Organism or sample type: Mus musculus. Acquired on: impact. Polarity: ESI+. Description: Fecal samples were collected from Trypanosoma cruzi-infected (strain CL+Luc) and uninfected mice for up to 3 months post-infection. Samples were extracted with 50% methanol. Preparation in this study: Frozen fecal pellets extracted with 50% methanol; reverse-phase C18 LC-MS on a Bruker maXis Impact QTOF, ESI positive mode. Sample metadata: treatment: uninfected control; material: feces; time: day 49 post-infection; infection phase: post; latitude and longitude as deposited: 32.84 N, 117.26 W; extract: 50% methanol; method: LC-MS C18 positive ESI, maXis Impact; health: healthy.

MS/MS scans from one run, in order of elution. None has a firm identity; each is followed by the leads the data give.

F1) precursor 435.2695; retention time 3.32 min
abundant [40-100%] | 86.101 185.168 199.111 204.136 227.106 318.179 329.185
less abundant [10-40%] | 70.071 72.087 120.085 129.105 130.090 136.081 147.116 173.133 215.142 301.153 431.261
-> No formula scored well. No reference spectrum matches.

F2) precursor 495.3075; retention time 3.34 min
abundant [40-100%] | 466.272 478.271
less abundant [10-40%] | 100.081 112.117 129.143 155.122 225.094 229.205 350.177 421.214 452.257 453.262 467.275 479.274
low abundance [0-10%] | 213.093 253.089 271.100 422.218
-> Tentative formulas, best first: C26H43N2O7+ 0.10. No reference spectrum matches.

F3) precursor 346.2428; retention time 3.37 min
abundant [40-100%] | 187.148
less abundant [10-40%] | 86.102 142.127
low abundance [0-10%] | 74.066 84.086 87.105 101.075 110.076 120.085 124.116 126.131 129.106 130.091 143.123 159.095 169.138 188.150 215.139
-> Ion formula probably C21H32NO3+. A better scan would help confirm this. Confidence 0.52.

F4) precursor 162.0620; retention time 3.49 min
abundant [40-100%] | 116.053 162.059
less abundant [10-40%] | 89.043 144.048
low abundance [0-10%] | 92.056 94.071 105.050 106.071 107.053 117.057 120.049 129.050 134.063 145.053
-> Fragments: 144.048 C6H10NOS+, 116.053 C5H10NS+. Ion C6H12NO2S+, likely [M+H]+ of C6H11NO2S; structure open. Confidence 0.85.

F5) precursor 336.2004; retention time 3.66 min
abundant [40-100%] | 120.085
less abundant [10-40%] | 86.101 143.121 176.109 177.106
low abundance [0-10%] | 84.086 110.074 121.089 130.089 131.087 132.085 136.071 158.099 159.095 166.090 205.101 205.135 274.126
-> Tentative formulas, best first: C19H30NO2S+ 0.11. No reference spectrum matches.

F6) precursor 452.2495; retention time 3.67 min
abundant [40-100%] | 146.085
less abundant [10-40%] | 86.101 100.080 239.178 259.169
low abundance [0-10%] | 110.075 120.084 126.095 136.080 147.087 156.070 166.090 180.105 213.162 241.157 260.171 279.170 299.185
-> Ion formula probably C20H38NO10+. This spectrum alone may not be enough to confirm it. Much of the strong signal is not assigned to this ion.

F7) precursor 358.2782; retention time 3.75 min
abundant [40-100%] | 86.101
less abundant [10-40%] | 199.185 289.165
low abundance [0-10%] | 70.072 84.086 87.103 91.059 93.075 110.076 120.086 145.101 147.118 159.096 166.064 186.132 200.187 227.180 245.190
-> Ion formula probably C20H40NO2S+. This spectrum alone may not be enough to confirm it. Much of the strong signal is not assigned to this ion.

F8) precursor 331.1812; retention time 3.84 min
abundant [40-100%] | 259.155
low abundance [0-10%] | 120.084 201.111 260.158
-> Tentative formulas, best first: C14H27N4O3S+ 0.09. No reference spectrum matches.

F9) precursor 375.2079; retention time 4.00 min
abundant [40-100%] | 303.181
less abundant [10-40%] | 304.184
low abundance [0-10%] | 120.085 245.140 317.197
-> Tentative formulas, best first: C16H31N4O4S+ 0.09. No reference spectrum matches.

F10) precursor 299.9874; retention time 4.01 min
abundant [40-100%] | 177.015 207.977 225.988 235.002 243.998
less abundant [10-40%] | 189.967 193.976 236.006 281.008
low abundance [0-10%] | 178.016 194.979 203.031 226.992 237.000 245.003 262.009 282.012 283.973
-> Reads as metal adduct ion. Confidence 0.70.

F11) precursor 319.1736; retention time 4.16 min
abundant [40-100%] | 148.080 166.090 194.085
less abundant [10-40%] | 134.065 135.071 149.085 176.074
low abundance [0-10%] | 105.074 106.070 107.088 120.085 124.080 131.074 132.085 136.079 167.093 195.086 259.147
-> Ion formula probably C11H23N6O5+. This spectrum alone may not be enough to confirm it. Much of the strong signal is not assigned to this ion.

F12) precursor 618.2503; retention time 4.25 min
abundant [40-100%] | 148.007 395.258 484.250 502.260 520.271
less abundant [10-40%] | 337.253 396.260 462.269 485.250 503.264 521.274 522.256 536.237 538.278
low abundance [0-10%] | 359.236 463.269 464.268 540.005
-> Neutral losses: H3PO4 to 520.271. Ion formula probably C26H46NNaO10PS+. Confidence 0.58.
Possible structures for C26H46NO10PS [M+Na]+ (probability): CC(CCC(=O)NCCS(=O)(=O)O)C1CCC2C3C(O)CC4CC(OP(=O)(O)O)CCC4(C)C3CC(O)C12C, p=0.15 | none of these, p=0.85

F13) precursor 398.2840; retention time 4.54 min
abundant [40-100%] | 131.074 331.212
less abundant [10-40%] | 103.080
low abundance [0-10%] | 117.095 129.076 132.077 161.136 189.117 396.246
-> Tentative formulas, best first: C21H40N3O2S+ 0.31. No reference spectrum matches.

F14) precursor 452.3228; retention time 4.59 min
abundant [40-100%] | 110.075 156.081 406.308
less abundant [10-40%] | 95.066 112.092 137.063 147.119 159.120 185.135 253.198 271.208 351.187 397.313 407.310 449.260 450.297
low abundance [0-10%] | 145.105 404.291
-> No formula scored well. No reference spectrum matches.

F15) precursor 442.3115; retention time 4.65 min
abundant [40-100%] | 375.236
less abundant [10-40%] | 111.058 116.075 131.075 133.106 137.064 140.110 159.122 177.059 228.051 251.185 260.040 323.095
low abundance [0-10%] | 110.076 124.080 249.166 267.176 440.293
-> No formula scored well. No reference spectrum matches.

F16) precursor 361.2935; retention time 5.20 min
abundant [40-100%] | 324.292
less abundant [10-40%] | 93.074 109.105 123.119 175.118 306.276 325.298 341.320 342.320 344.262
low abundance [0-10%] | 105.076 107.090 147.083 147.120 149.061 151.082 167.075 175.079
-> No formula scored well. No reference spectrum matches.

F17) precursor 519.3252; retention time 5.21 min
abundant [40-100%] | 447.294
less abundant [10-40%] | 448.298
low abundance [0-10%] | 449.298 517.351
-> Tentative formulas, best first: C32H43N2O4+ 0.09; C30H48O5P+ 0.09. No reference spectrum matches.

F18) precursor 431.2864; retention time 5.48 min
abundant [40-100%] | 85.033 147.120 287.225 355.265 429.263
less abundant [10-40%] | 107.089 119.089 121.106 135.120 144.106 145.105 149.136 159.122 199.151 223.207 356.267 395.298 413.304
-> No formula scored well. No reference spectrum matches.

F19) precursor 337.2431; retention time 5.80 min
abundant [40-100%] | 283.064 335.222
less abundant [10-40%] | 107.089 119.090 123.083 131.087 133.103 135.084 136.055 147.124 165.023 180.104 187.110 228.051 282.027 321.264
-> No formula scored well. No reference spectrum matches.

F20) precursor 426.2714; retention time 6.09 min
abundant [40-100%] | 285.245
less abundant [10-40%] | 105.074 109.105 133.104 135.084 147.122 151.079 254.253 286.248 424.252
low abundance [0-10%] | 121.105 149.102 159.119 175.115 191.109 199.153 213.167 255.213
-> Tentative formulas, best first: C23H40NO4S+ 0.09. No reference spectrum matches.

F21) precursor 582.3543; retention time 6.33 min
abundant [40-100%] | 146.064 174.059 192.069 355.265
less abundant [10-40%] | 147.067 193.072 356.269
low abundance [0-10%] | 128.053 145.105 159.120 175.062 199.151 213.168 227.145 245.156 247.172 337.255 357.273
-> Ion formula probably C30H50N3O6S+. What was isolated is the M+2 isotope of that ion. Confidence 0.59.

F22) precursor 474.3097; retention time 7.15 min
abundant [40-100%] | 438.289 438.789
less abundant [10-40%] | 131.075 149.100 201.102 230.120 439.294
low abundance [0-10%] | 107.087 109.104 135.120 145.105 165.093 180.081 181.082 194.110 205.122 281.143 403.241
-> Neutral losses: 2 H2O to 438.289. No formula scored well. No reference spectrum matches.

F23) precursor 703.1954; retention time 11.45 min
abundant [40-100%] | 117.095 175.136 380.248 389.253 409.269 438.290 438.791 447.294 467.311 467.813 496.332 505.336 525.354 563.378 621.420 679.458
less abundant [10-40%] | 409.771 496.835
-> No formula scored well. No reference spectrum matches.

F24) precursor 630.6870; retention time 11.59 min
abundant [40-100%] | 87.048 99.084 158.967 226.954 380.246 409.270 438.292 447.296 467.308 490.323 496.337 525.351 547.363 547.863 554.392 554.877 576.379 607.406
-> Reads as inorganic or metal-containing ion. A better scan would help confirm this. Confidence 0.76.

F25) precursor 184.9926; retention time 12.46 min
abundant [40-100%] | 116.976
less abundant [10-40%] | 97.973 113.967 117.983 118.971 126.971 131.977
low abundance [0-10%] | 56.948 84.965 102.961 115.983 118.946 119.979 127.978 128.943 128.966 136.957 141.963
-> Reads as inorganic or metal-containing ion. Confidence 0.80.
